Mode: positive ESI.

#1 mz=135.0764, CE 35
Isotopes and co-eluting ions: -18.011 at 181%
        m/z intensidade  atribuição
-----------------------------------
   117.0662         100 C4H9N2O2+ (loss of H2O)
    87.0559          56 C3H7N2O+ (loss of CH4O2)
   135.0761          39 C4H11N2O3+ precursor
    95.0611          17
    99.0560          16 C4H7N2O+ (loss of 2 H2O)
    73.0656          13
    71.0297           7
What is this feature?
C4H11N2O3+; most likely C4H10N2O3 as [M+H]+. No structure assigned. tR 13.3 min.

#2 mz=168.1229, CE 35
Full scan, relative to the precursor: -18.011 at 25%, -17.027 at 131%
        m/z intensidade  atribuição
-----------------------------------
    89.0602         100 C4H9O2+ (loss of C2H9NO2)
   151.0968          35 C6H15O4+ (loss of NH3)
   127.0618          19
   110.0355          16
   127.0351          15
    95.0611          13
   133.0866          12 C6H13O3+ (loss of H2O + NH3)
   109.1018          11
   151.0863           9
   127.0755           8
Annotation?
[M+NH4]+ of C6H14O4; a weak lead is Triethylene glycol, OCCOCCOCCO or something close to it. Likely class: Organooxygen compounds. tR 13.3 min.
Chance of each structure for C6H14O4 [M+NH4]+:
- 0.46 Triethylene glycol, OCCOCCOCCO
- 0.54 something else

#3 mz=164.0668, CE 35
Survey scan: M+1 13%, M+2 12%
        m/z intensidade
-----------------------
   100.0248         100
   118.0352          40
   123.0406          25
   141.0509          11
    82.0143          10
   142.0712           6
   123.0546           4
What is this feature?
Probably not a sample metabolite as such: magnesium adduct ion, MgC6H10N3O+. tR 13.3 min.

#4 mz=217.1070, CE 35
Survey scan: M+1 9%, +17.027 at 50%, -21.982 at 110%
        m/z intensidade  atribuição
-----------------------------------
   173.0809         100 C8H13O4+ (loss of C2H4O)
   155.0703          92 C8H11O3+ (loss of C2H6O2)
   217.1067          66 C10H17O5+ precursor
   111.0443          52   C6H7O2+
   129.0547          29 C6H9O3+ (loss of C4H8O2)
    89.0601          17   C4H9O2+
   101.0603          17   C5H9O2+
    83.0498          13    C5H7O+
   199.0978           9 C10H15O4+ (loss of H2O)
    85.0656           5    C5H9O+
   127.0750           5 C7H11O2+ (loss of C3H6O3)
What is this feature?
[M+H]+ of C10H16O5; best candidate, uncertain: Lactone G (AA-DEG), O=C1CCCCC(=O)OCCOCCO1. tR 13.3 min.
Chance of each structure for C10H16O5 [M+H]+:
- 0.62 Lactone G (AA-DEG), O=C1CCCCC(=O)OCCOCCO1
- 0.38 something else

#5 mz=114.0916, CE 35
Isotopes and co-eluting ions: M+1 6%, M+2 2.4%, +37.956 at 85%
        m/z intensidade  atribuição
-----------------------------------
   114.0917         100 C6H12NO+ precursor
    96.0812           3 C6H10N+ (loss of H2O)
    79.0549           3 C6H7+ (loss of H2O + NH3)
    72.0814           3 C4H10N+ (loss of C2H2O)
    97.0654           2 C6H9O+ (loss of NH3)
    69.0705           2 C5H9+ (loss of CH3NO)
    70.0657           1 C4H8N+ (loss of C2H4O)
    68.0502           1 C4H6N+ (loss of C2H6O)
    96.0644           1
    74.0970           1
    71.0297           1
Which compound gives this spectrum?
[M+H]+ of C6H11NO; best candidate, uncertain: Caprolactam, OC1=NCCCCC1. tR 13.4 min.
Chance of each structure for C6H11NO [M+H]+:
- 0.69 Caprolactam, OC1=NCCCCC1
- 0.31 something else

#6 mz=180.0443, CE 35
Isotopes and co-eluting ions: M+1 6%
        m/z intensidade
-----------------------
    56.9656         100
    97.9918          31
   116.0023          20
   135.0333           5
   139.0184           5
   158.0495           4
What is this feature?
Probably not a sample metabolite as such: calcium adduct ion, CaC6H10N3O+. tR 13.4 min.

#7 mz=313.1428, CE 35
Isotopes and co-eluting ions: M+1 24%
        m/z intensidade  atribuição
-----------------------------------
    91.0548         100     C7H7+
   149.0233          32   C8H5O3+
   193.1338          10
Best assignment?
Likely Benzyl butyl phthalate, CCCCOC(=O)c1ccccc1C(=O)OCc1ccccc1 or a close isomer (C19H20O4, [M+H]+). Likely class: Benzene and substituted derivatives. tR 13.4 min.
Chance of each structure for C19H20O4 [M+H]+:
- 0.86 Benzyl butyl phthalate, CCCCOC(=O)c1ccccc1C(=O)OCc1ccccc1
- 0.14 something else

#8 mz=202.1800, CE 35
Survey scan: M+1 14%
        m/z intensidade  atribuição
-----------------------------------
   202.1803         100 C11H24NO2+ precursor
   102.0918          38  C5H12NO+
    62.0607          11   C2H8NO+
   167.1071           4
   123.1169           3 C9H15+ (loss of C2H9NO2)
   149.0962           3
    95.8961           2
    80.0501           2    C5H6N+
Identity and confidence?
[M+H]+ of C11H23NO2; a weak lead is 4-Hydroxy-1-(2-hydroxyethyl)-2,2,6,6-tetramethylpiperidine, CC1(C)CC(O)CC(C)(C)N1CCO or something close to it. Likely class: Piperidines. tR 13.4 min.
Chance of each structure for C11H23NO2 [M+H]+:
- 0.38 4-Hydroxy-1-(2-hydroxyethyl)-2,2,6,6-tetramethylpiperidine, CC1(C)CC(O)CC(C)(C)N1CCO
- 0.04 1-(2-hydroxyethyl)-2,2,5,6-tetramethylpiperidin-4-ol, CC1C(O)CC(C)(C)N(CCO)C1C
- 0.04 1-(2-hydroxyethyl)-2,2,5,5-tetramethylpiperidin-4-ol, CC1(C)CN(CCO)C(C)(C)CC1O
- 0.54 something else

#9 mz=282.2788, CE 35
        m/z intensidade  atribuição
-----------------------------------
    97.1017         100    C7H13+
    83.0862          94    C6H11+
    69.0709          80     C5H9+
    95.0861          73    C7H11+
   135.1165          71   C10H15+
   100.0761          69  C5H10NO+
   250.1875          65
    90.9818          65
   227.1029          63
   218.7631          61
   263.7369          61
    63.9330          56
What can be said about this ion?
Tentative composition C18H36NO+. tR 13.5 min.

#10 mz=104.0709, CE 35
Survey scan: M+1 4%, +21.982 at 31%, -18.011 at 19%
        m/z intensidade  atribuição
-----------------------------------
    58.0659         100 C3H8N+ (loss of CH2O2)
   104.0711          69 C4H10NO2+ precursor
    86.0606          49 C4H8NO+ (loss of H2O)
    86.0973          14
    60.0815          12 C3H10N+ (loss of CO2)
    87.0556          11
    70.8881           9
    62.9827           9
    65.9185           9
Best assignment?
C4H10NO2+; most likely C4H9NO2 as [M+H]+. No structure assigned. tR 13.6 min.

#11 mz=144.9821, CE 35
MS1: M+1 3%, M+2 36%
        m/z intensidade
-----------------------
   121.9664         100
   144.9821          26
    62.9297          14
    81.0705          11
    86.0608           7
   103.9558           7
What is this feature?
Likely inorganic or metal-containing ion. tR 13.6 min.

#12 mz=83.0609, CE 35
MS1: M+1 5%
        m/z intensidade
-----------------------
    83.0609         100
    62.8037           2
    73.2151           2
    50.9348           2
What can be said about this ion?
Tentative composition C4H7N2+. Another ion of the same compound would help confirm this. tR 13.6 min.

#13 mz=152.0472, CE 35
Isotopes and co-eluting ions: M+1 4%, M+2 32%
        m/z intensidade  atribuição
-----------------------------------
   152.0473         100 C6H11KNO+ precursor
    58.0659          11 C3H8N+ (loss of C3H3KO)
    59.0737          10
   134.0964           1
   135.0555           1
   134.0604           1
   124.0865           1
   111.0554           1
What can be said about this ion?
[M+K]+ of C6H11NO; best candidate, uncertain: Caprolactam, OC1=NCCCCC1. Another ion of the same compound would help confirm this. tR 13.6 min.

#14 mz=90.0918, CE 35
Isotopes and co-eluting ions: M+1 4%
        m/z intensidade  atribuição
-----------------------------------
    72.0815         100 C4H10N+ (loss of H2O)
    90.0919          88 C4H12NO+ precursor
    70.0658           5
What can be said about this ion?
[M+H]+ of C4H11NO; a weak lead is Dimethylethanolamine, CN(C)CCO or something close to it. Likely class: Organonitrogen compounds. tR 13.6 min.
Chance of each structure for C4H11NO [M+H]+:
- 0.45 Dimethylethanolamine, CN(C)CCO
- 0.55 something else

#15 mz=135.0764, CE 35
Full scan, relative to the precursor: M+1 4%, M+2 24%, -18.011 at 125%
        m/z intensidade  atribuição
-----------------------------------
   117.0661         100 C4H9N2O2+ (loss of H2O)
    87.0558          48 C3H7N2O+ (loss of CH4O2)
   135.0763          36 C4H11N2O3+ precursor
    95.0608          24
    99.0560          20 C4H7N2O+ (loss of 2 H2O)
    73.0655          18
    71.0299          10
    98.9915           5
   109.9217           4
Which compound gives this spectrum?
C4H11N2O3+; most likely C4H10N2O3 as [M+H]+. No structure assigned. tR 13.7 min.

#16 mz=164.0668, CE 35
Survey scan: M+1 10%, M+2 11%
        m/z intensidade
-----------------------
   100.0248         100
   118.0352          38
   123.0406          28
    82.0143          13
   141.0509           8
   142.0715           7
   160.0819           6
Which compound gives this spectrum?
Probably not a sample metabolite as such: magnesium adduct ion, MgC6H10N3O+. tR 13.7 min.

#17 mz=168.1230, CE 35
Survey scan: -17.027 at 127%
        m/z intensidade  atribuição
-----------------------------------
    89.0602         100 C4H9O2+ (loss of C2H9NO2)
   151.0970          41 C6H15O4+ (loss of NH3)
   127.0354          21
   110.0355          16
   127.0618          15
   151.0861          14
    95.0613          12
   130.0863          10
   103.9543           8
   149.8102           7
    59.0499           7    C3H7O+
What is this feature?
[M+NH4]+ of C6H14O4; a weak lead is Triethylene glycol, OCCOCCOCCO or something close to it. Likely class: Organooxygen compounds. tR 13.7 min.
Chance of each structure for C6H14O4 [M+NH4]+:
- 0.44 Triethylene glycol, OCCOCCOCCO
- 0.56 something else

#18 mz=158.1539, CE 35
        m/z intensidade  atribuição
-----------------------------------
    95.0860         100 C7H11+ (loss of C2H9NO)
   158.1539          83 C9H20NO+ precursor
    58.0658          10    C3H8N+
    99.0812           9 C6H11O+ (loss of C3H9N)
   141.0915           8
    72.0816           5 C4H10N+ (loss of C5H10O)
   123.0809           4
   102.0921           4 C5H12NO+ (loss of C4H8)
Annotation?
C9H20NO+; most likely C9H19NO as [M+H]+. No structure assigned. The spectrum may be mixed. tR 13.7 min.

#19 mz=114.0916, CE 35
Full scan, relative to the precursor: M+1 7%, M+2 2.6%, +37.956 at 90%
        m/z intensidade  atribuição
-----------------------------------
   114.0917         100 C6H12NO+ precursor
    96.0814           5 C6H10N+ (loss of H2O)
    79.0549           3 C6H7+ (loss of H2O + NH3)
    72.0816           3 C4H10N+ (loss of C2H2O)
    69.0705           2 C5H9+ (loss of CH3NO)
    97.0653           1 C6H9O+ (loss of NH3)
    74.0970           1
Which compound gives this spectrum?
Likely Caprolactam, OC1=NCCCCC1 (C6H11NO, [M+H]+). tR 13.7 min.
Chance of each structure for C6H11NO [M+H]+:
- 0.71 Caprolactam, OC1=NCCCCC1
- 0.29 something else

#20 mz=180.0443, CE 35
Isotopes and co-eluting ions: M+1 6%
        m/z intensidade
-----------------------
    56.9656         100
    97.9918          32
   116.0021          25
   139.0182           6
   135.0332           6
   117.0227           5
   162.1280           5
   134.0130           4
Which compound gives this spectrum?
Probably not a sample metabolite as such: calcium adduct ion, CaC6H10N3O+. tR 13.7 min.

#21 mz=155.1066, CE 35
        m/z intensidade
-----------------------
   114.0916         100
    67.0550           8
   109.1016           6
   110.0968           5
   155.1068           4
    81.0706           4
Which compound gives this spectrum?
Composition C9H15O2+; not identified further. Another ion of the same compound would help confirm this. Some main peaks are unassigned, so the spectrum may be mixed. The spectrum may be mixed. tR 13.7 min.

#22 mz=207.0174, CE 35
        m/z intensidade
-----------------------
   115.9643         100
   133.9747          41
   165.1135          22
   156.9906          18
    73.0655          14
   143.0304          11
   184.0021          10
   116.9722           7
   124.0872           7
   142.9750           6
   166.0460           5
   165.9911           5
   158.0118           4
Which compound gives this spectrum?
Likely inorganic or metal-containing ion. tR 13.8 min.

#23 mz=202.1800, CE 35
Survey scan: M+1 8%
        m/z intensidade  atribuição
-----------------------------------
   202.1803         100 C11H24NO2+ precursor
   102.0918          35  C5H12NO+
    62.0607           9   C2H8NO+
   167.1075           4
   123.1176           2 C9H15+ (loss of C2H9NO2)
    80.1013           2
    54.9190           2
What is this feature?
[M+H]+ of C11H23NO2; a weak lead is 4-Hydroxy-1-(2-hydroxyethyl)-2,2,6,6-tetramethylpiperidine, CC1(C)CC(O)CC(C)(C)N1CCO or something close to it. Likely class: Piperidines. tR 13.8 min.
Chance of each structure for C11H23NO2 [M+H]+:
- 0.39 4-Hydroxy-1-(2-hydroxyethyl)-2,2,6,6-tetramethylpiperidine, CC1(C)CC(O)CC(C)(C)N1CCO
- 0.04 1-(2-hydroxyethyl)-2,2,5,6-tetramethylpiperidin-4-ol, CC1C(O)CC(C)(C)N(CCO)C1C
- 0.04 1-(2-hydroxyethyl)-2,2,5,5-tetramethylpiperidin-4-ol, CC1(C)CN(CCO)C(C)(C)CC1O
- 0.53 something else

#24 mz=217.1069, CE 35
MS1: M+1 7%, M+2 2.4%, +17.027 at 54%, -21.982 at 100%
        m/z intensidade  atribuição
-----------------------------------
   155.0704         100 C8H11O3+ (loss of C2H6O2)
   173.0811          81 C8H13O4+ (loss of C2H4O)
   111.0444          45   C6H7O2+
   217.1065          43 C10H17O5+ precursor
   129.0546          22 C6H9O3+ (loss of C4H8O2)
   101.0601          15   C5H9O2+
    89.0603          14   C4H9O2+
    83.0499          13    C5H7O+
   199.0964           7 C10H15O4+ (loss of H2O)
   127.0755           4 C7H11O2+ (loss of C3H6O3)
What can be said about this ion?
[M+H]+ of C10H16O5; best candidate, uncertain: Lactone G (AA-DEG), O=C1CCCCC(=O)OCCOCCO1. tR 13.8 min.
Chance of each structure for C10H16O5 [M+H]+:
- 0.62 Lactone G (AA-DEG), O=C1CCCCC(=O)OCCOCCO1
- 0.38 something else

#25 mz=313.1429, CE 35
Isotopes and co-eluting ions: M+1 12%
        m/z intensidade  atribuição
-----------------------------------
    91.0548         100     C7H7+
   149.0234          29   C8H5O3+
   193.1340          10
Annotation?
Likely Benzyl butyl phthalate, CCCCOC(=O)c1ccccc1C(=O)OCc1ccccc1 or a close isomer (C19H20O4, [M+H]+). Likely class: Benzene and substituted derivatives. tR 13.8 min.
Chance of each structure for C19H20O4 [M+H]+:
- 0.86 Benzyl butyl phthalate, CCCCOC(=O)c1ccccc1C(=O)OCc1ccccc1
- 0.14 something else

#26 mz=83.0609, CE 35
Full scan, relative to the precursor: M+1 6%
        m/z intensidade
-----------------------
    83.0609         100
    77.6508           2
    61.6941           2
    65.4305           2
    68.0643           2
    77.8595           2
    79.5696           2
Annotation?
Tentative composition C4H7N2+. Another ion of the same compound would help confirm this. tR 14.0 min.

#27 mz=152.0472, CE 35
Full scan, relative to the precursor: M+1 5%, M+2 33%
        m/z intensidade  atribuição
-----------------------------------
   152.0473         100 C6H11KNO+ precursor
    58.0659          12 C3H8N+ (loss of C3H3KO)
    59.0737           9
   134.0967           2
   134.0604           1
   135.0555           1
   111.0557           1
Which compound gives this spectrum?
[M+K]+ of C6H11NO; best candidate, uncertain: Caprolactam, OC1=NCCCCC1. Another ion of the same compound would help confirm this. tR 14.0 min.

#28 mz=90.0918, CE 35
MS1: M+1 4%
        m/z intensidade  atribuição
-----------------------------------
    72.0815         100 C4H10N+ (loss of H2O)
    90.0919          84 C4H12NO+ precursor
    70.0658           5
Which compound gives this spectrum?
[M+H]+ of C4H11NO; a weak lead is Dimethylethanolamine, CN(C)CCO or something close to it. Likely class: Organonitrogen compounds. tR 14.0 min.
Chance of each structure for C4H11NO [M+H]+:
- 0.45 Dimethylethanolamine, CN(C)CCO
- 0.55 something else

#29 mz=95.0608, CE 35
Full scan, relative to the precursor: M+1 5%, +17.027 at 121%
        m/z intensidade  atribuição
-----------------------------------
    95.0609         100 C5H7N2+ precursor
    68.0502           9 C4H6N+ (loss of HCN)
    53.9981           3
    54.0346           2 C3H4N+ (loss of C2H3N)
    67.0549           2
    67.0297           1 C3H3N2+ (loss of C2H4)
Which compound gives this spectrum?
C5H7N2+; most likely C5H6N2 as [M+H]+. No structure assigned. tR 14.0 min.
Chance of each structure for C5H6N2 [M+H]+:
- 0.25 2-methylpyrazine, Cc1cnccn1
- 0.05 1-Vinylimidazole, C=Cn1ccnc1
- 0.04 2,4-diazabicyclo[3.2.0]hepta-2,6-diene, C1=CC2NC=NC12
- 0.66 something else

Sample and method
Run details: blank or medium control
